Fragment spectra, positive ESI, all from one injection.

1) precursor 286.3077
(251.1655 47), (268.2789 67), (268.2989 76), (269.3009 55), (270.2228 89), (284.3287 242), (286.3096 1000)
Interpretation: Composition C18H40NO+; not identified further. This scan alone may not settle the call. tR 6.1 min.

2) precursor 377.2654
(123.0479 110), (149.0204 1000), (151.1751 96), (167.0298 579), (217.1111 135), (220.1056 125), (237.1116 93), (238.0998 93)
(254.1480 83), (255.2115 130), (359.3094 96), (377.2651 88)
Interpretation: Best ion formula, uncertain: C23H37O4+. This scan alone may not settle the call. Some main peaks are unassigned, so the spectrum may be mixed. tR 8.0 min.

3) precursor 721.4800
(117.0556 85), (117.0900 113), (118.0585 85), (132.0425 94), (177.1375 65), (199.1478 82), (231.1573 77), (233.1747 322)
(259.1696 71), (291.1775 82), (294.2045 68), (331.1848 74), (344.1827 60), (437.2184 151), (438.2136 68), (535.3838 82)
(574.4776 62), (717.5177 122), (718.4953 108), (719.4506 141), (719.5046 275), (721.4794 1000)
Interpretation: Best ion formula, uncertain: C39H70NaO10+. This ion alone may not settle the call. tR 8.4 min.

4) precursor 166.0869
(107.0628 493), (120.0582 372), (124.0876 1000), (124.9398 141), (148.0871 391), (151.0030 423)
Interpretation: Best ion formula, uncertain: C9H12NO2+. tR 9.4 min.

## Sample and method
Organism or sample type: Homo sapiens
Instrument: maXis
Preparation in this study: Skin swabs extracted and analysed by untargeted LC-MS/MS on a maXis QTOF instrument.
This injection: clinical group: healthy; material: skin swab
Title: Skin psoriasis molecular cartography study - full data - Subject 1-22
